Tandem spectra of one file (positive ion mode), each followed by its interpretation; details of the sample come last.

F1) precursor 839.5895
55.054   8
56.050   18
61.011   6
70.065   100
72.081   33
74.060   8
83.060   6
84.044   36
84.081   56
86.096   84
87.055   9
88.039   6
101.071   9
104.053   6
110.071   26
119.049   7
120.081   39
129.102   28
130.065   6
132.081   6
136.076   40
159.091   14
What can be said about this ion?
Small ions: 159.091 C10H11N2+, 136.076 C8H10NO+, 132.081 C9H10N+, 130.065 C9H8N+, 110.071 C5H8N3+, 101.071 C4H9N2O+, 88.039 C3H6NO2+, 87.055 C3H7N2O+, 86.096 C5H12N+, 84.081 C5H10N+, 84.044 C4H6NO+, 83.060 C4H7N2+, 74.060 C3H8NO+, 72.081 C4H10N+, 70.065 C4H8N+, 56.050 C3H6N+, 55.054 C4H7+. tR 300 s.

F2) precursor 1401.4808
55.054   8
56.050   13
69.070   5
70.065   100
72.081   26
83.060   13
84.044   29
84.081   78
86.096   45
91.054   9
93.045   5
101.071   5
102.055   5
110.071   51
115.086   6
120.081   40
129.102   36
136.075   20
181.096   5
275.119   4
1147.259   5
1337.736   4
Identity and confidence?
Small ions: 136.075 C8H10NO+, 115.086 C5H11N2O+, 110.071 C5H8N3+, 102.055 C4H8NO2+, 91.054 C7H7+, 86.096 C5H12N+, 84.081 C5H10N+, 84.044 C4H6NO+, 83.060 C4H7N2+, 72.081 C4H10N+, 70.065 C4H8N+, 69.070 C5H9+, 56.050 C3H6N+, 55.054 C4H7+. tR 302 s.

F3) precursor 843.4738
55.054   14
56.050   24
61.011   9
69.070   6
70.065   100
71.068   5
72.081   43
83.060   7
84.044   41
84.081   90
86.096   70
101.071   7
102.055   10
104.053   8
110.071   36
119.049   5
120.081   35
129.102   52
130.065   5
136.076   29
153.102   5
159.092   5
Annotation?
Small ions: 159.092 C10H11N2+, 153.102 C8H13N2O+, 136.076 C8H10NO+, 110.071 C5H8N3+, 102.055 C4H8NO2+, 101.071 C4H9N2O+, 86.096 C5H12N+, 84.081 C5H10N+, 84.044 C4H6NO+, 83.060 C4H7N2+, 72.081 C4H10N+, 70.065 C4H8N+, 69.070 C5H9+, 56.050 C3H6N+, 55.054 C4H7+. tR 302 s.

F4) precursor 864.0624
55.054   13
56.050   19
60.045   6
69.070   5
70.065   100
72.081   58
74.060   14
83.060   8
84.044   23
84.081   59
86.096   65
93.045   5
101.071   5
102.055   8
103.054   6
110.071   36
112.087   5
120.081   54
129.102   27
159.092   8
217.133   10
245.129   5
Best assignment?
Small ions: 159.092 C10H11N2+, 110.071 C5H8N3+, 103.054 C8H7+, 102.055 C4H8NO2+, 101.071 C4H9N2O+, 86.096 C5H12N+, 84.081 C5H10N+, 84.044 C4H6NO+, 83.060 C4H7N2+, 74.060 C3H8NO+, 72.081 C4H10N+, 70.065 C4H8N+, 69.070 C5H9+, 60.045 C2H6NO+, 56.050 C3H6N+, 55.054 C4H7+. tR 300 s.

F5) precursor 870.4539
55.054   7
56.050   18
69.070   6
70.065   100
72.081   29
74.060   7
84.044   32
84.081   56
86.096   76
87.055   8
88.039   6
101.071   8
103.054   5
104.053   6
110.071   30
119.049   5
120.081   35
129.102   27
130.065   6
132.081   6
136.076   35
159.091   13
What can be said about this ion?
Small ions: 159.091 C10H11N2+, 136.076 C8H10NO+, 132.081 C9H10N+, 130.065 C9H8N+, 110.071 C5H8N3+, 103.054 C8H7+, 101.071 C4H9N2O+, 88.039 C3H6NO2+, 87.055 C3H7N2O+, 86.096 C5H12N+, 84.081 C5H10N+, 84.044 C4H6NO+, 74.060 C3H8NO+, 72.081 C4H10N+, 70.065 C4H8N+, 69.070 C5H9+, 56.050 C3H6N+, 55.054 C4H7+. tR 300 s.

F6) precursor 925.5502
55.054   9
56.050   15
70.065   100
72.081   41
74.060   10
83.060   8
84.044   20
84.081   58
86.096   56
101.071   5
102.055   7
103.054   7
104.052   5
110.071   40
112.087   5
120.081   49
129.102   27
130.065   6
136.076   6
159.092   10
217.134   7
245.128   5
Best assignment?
Small ions: 159.092 C10H11N2+, 136.076 C8H10NO+, 130.065 C9H8N+, 110.071 C5H8N3+, 103.054 C8H7+, 102.055 C4H8NO2+, 101.071 C4H9N2O+, 86.096 C5H12N+, 84.081 C5H10N+, 84.044 C4H6NO+, 83.060 C4H7N2+, 74.060 C3H8NO+, 72.081 C4H10N+, 70.065 C4H8N+, 56.050 C3H6N+, 55.054 C4H7+. tR 303 s.

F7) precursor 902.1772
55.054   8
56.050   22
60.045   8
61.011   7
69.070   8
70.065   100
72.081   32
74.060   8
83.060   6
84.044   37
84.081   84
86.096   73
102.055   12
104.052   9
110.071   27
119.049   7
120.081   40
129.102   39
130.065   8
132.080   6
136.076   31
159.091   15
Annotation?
Small ions: 159.091 C10H11N2+, 136.076 C8H10NO+, 132.080 C9H10N+, 130.065 C9H8N+, 110.071 C5H8N3+, 102.055 C4H8NO2+, 86.096 C5H12N+, 84.081 C5H10N+, 84.044 C4H6NO+, 83.060 C4H7N2+, 74.060 C3H8NO+, 72.081 C4H10N+, 70.065 C4H8N+, 69.070 C5H9+, 60.045 C2H6NO+, 56.050 C3H6N+, 55.054 C4H7+. tR 302 s.

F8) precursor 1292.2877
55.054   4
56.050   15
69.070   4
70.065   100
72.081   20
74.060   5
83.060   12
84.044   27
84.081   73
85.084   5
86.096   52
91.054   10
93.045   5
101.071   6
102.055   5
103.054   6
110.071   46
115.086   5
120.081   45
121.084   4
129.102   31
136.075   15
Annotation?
Small ions: 136.075 C8H10NO+, 115.086 C5H11N2O+, 110.071 C5H8N3+, 103.054 C8H7+, 101.071 C4H9N2O+, 93.045 C5H5N2+, 91.054 C7H7+, 86.096 C5H12N+, 84.081 C5H10N+, 84.044 C4H6NO+, 83.060 C4H7N2+, 72.081 C4H10N+, 70.065 C4H8N+, 56.050 C3H6N+. tR 303 s.

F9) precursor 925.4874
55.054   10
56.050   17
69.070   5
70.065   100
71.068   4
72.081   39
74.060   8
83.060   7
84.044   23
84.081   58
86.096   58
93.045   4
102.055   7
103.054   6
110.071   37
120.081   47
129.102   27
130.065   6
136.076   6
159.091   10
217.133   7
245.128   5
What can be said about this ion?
Small ions: 159.091 C10H11N2+, 136.076 C8H10NO+, 130.065 C9H8N+, 110.071 C5H8N3+, 103.054 C8H7+, 102.055 C4H8NO2+, 86.096 C5H12N+, 84.081 C5H10N+, 84.044 C4H6NO+, 83.060 C4H7N2+, 74.060 C3H8NO+, 72.081 C4H10N+, 70.065 C4H8N+, 56.050 C3H6N+, 55.054 C4H7+. tR 302 s.

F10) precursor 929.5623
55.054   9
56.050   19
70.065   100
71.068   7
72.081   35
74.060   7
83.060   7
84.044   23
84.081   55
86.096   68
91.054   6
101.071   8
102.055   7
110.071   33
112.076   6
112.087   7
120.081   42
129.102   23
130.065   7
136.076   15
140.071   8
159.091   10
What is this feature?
Small ions: 159.091 C10H11N2+, 140.071 C7H10NO2+, 136.076 C8H10NO+, 130.065 C9H8N+, 112.087 C5H10N3+, 112.076 C6H10NO+, 110.071 C5H8N3+, 102.055 C4H8NO2+, 101.071 C4H9N2O+, 91.054 C7H7+, 86.096 C5H12N+, 84.081 C5H10N+, 84.044 C4H6NO+, 83.060 C4H7N2+, 74.060 C3H8NO+, 72.081 C4H10N+, 70.065 C4H8N+, 56.050 C3H6N+, 55.054 C4H7+. tR 303 s.

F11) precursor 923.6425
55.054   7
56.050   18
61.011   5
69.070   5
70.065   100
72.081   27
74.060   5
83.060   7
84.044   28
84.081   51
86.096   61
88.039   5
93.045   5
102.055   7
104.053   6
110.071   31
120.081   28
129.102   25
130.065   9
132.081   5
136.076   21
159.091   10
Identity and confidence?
Small ions: 159.091 C10H11N2+, 136.076 C8H10NO+, 132.081 C9H10N+, 130.065 C9H8N+, 110.071 C5H8N3+, 102.055 C4H8NO2+, 93.045 C5H5N2+, 86.096 C5H12N+, 84.081 C5H10N+, 84.044 C4H6NO+, 83.060 C4H7N2+, 72.081 C4H10N+, 70.065 C4H8N+, 56.050 C3H6N+, 55.054 C4H7+. tR 301 s.

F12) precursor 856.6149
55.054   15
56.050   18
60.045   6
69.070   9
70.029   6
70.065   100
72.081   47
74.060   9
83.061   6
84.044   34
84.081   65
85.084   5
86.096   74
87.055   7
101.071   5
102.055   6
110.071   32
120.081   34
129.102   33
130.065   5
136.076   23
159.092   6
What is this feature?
Small ions: 136.076 C8H10NO+, 130.065 C9H8N+, 110.071 C5H8N3+, 102.055 C4H8NO2+, 101.071 C4H9N2O+, 87.055 C3H7N2O+, 86.096 C5H12N+, 84.081 C5H10N+, 84.044 C4H6NO+, 83.061 C4H7N2+, 74.060 C3H8NO+, 72.081 C4H10N+, 70.065 C4H8N+, 70.029 C3H4NO+, 69.070 C5H9+, 60.045 C2H6NO+, 56.050 C3H6N+, 55.054 C4H7+. tR 301 s.

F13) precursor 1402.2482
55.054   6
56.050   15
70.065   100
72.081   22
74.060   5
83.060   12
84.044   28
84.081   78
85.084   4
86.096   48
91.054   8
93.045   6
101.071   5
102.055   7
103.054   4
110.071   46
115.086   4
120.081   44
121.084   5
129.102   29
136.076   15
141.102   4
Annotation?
Small ions: 136.076 C8H10NO+, 110.071 C5H8N3+, 102.055 C4H8NO2+, 101.071 C4H9N2O+, 93.045 C5H5N2+, 91.054 C7H7+, 86.096 C5H12N+, 84.081 C5H10N+, 84.044 C4H6NO+, 83.060 C4H7N2+, 74.060 C3H8NO+, 72.081 C4H10N+, 70.065 C4H8N+, 56.050 C3H6N+, 55.054 C4H7+. tR 303 s.

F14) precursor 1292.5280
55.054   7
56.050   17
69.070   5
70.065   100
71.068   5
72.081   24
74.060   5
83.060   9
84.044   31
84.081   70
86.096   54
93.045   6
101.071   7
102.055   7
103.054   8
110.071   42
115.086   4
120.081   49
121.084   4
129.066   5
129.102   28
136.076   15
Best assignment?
Small ions: 136.076 C8H10NO+, 110.071 C5H8N3+, 103.054 C8H7+, 102.055 C4H8NO2+, 101.071 C4H9N2O+, 93.045 C5H5N2+, 86.096 C5H12N+, 84.081 C5H10N+, 84.044 C4H6NO+, 83.060 C4H7N2+, 74.060 C3H8NO+, 72.081 C4H10N+, 70.065 C4H8N+, 56.050 C3H6N+, 55.054 C4H7+. tR 303 s.

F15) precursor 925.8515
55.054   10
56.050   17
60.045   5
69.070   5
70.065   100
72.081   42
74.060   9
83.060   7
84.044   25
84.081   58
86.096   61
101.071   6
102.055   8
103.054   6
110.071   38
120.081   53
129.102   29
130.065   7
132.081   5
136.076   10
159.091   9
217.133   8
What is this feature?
Small ions: 159.091 C10H11N2+, 136.076 C8H10NO+, 132.081 C9H10N+, 130.065 C9H8N+, 110.071 C5H8N3+, 103.054 C8H7+, 102.055 C4H8NO2+, 101.071 C4H9N2O+, 86.096 C5H12N+, 84.081 C5H10N+, 84.044 C4H6NO+, 83.060 C4H7N2+, 74.060 C3H8NO+, 72.081 C4H10N+, 70.065 C4H8N+, 69.070 C5H9+, 60.045 C2H6NO+, 56.050 C3H6N+, 55.054 C4H7+. tR 302 s.

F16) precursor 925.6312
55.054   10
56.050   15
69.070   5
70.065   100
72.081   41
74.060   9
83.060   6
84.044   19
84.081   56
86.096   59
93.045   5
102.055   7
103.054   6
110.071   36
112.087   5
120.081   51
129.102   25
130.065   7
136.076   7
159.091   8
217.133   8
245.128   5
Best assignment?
Small ions: 159.091 C10H11N2+, 136.076 C8H10NO+, 130.065 C9H8N+, 110.071 C5H8N3+, 103.054 C8H7+, 102.055 C4H8NO2+, 86.096 C5H12N+, 84.081 C5H10N+, 84.044 C4H6NO+, 83.060 C4H7N2+, 74.060 C3H8NO+, 72.081 C4H10N+, 70.065 C4H8N+, 56.050 C3H6N+, 55.054 C4H7+. tR 301 s.

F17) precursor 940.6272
55.054   7 C4H7+
56.050   16 C3H6N+
69.070   6 C5H9+
70.065   100 C4H8N+
72.081   29 C4H10N+
74.060   6 C3H8NO+
83.060   5 C4H7N2+
84.044   32 C4H6NO+
84.081   62 C5H10N+
86.096   79 C5H12N+
87.055   8 C3H7N2O+
101.071   10 C4H9N2O+
104.053   6
110.071   30 C5H8N3+
119.049   5 C8H7O+
120.081   34
129.102   32
130.065   6 C9H8N+
132.081   6 C9H10N+
136.076   40 C8H10NO+
159.092   13 C10H11N2+
187.144   5 C9H19N2O2+
What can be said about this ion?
Tentative composition C46H90N3O16+. Another ion of the same compound would help confirm this. Estimated probability 0.64. tR 302 s.

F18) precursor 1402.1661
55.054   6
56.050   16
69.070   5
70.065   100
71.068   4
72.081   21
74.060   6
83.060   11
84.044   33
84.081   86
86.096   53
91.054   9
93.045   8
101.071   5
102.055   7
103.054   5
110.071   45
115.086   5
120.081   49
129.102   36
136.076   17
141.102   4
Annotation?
Small ions: 136.076 C8H10NO+, 110.071 C5H8N3+, 102.055 C4H8NO2+, 93.045 C5H5N2+, 91.054 C7H7+, 86.096 C5H12N+, 84.081 C5H10N+, 84.044 C4H6NO+, 83.060 C4H7N2+, 74.060 C3H8NO+, 72.081 C4H10N+, 70.065 C4H8N+, 56.050 C3H6N+, 55.054 C4H7+. tR 300 s.

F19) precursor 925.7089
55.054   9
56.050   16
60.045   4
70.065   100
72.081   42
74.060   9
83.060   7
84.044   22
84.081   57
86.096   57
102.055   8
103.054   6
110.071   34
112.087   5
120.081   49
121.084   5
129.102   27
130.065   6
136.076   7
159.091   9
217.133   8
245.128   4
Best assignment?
Small ions: 159.091 C10H11N2+, 136.076 C8H10NO+, 130.065 C9H8N+, 110.071 C5H8N3+, 103.054 C8H7+, 102.055 C4H8NO2+, 86.096 C5H12N+, 84.081 C5H10N+, 84.044 C4H6NO+, 83.060 C4H7N2+, 74.060 C3H8NO+, 72.081 C4H10N+, 70.065 C4H8N+, 56.050 C3H6N+, 55.054 C4H7+. tR 300 s.

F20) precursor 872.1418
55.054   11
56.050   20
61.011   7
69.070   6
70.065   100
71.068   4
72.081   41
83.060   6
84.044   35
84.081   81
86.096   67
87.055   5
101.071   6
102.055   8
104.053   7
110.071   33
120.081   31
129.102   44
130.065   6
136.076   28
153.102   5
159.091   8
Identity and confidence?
Small ions: 159.091 C10H11N2+, 136.076 C8H10NO+, 130.065 C9H8N+, 110.071 C5H8N3+, 102.055 C4H8NO2+, 101.071 C4H9N2O+, 86.096 C5H12N+, 84.081 C5H10N+, 84.044 C4H6NO+, 83.060 C4H7N2+, 72.081 C4H10N+, 70.065 C4H8N+, 69.070 C5H9+, 56.050 C3H6N+, 55.054 C4H7+. tR 301 s.

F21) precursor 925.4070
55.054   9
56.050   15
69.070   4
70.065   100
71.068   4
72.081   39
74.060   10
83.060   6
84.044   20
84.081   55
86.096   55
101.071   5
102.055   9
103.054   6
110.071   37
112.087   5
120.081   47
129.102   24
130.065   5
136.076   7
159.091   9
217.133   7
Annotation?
Small ions: 159.091 C10H11N2+, 136.076 C8H10NO+, 130.065 C9H8N+, 112.087 C5H10N3+, 110.071 C5H8N3+, 103.054 C8H7+, 102.055 C4H8NO2+, 101.071 C4H9N2O+, 86.096 C5H12N+, 84.081 C5H10N+, 84.044 C4H6NO+, 83.060 C4H7N2+, 74.060 C3H8NO+, 72.081 C4H10N+, 70.065 C4H8N+, 56.050 C3H6N+, 55.054 C4H7+. tR 301 s.

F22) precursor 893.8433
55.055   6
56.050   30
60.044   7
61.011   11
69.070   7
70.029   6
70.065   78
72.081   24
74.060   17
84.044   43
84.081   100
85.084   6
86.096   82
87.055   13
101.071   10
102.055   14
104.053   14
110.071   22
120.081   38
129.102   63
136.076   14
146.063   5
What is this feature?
Small ions: 136.076 C8H10NO+, 110.071 C5H8N3+, 102.055 C4H8NO2+, 101.071 C4H9N2O+, 87.055 C3H7N2O+, 86.096 C5H12N+, 84.081 C5H10N+, 84.044 C4H6NO+, 74.060 C3H8NO+, 72.081 C4H10N+, 70.065 C4H8N+, 70.029 C3H4NO+, 69.070 C5H9+, 60.044 C2H6NO+, 56.050 C3H6N+, 55.055 C4H7+. tR 303 s.

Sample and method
Organism or sample type: Mus musculus
Mass spectrometer: Q Exactive
Preparation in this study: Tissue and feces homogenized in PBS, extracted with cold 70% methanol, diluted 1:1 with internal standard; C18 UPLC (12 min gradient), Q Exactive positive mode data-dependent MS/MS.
Material: liver
Extract: 70% methanol
Project: BAAT knockout mouse metabolome
Accession: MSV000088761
